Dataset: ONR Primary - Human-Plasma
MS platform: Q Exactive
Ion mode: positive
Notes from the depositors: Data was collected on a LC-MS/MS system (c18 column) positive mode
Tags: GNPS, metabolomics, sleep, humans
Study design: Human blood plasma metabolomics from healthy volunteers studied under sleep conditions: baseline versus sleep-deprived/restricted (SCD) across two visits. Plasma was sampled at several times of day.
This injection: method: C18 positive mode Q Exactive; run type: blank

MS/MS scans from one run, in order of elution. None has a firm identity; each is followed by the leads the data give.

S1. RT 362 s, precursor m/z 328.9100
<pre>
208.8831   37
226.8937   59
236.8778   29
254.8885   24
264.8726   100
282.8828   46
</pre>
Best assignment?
Reads as inorganic or metal-containing ion. Estimated probability 0.80.

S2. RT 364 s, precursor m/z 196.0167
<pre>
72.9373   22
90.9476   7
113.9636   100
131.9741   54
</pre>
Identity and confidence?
Reads as inorganic or metal-containing ion. Estimated probability 0.80.

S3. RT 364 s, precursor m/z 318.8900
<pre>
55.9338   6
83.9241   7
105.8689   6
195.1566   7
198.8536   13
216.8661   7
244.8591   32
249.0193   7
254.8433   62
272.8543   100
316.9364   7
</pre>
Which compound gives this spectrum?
Reads as inorganic or metal-containing ion. Estimated probability 0.80.

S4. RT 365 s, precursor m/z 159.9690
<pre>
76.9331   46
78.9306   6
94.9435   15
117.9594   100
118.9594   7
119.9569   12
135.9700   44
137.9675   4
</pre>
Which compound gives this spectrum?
Reads as inorganic or metal-containing ion. Estimated probability 0.80.

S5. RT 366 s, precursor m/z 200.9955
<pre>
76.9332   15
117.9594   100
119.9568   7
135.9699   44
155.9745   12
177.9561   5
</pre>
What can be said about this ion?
Reads as inorganic or metal-containing ion. Estimated probability 0.80.

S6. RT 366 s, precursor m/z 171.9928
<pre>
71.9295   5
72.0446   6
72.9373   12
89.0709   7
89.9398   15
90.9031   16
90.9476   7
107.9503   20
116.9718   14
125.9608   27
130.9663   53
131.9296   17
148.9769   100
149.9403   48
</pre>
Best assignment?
Reads as inorganic or metal-containing ion. Estimated probability 0.80.

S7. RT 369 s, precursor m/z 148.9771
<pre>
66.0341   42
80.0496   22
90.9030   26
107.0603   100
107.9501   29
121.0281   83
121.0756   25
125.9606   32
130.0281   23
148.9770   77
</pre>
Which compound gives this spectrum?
Reads as inorganic or metal-containing ion. This scan alone may not settle the call. Estimated probability 0.73.

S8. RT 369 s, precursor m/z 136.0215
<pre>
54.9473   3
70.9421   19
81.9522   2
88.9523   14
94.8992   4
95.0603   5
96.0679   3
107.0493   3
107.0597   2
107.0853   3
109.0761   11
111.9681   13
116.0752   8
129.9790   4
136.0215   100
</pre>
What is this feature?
Reads as inorganic or metal-containing ion. Estimated probability 0.80.
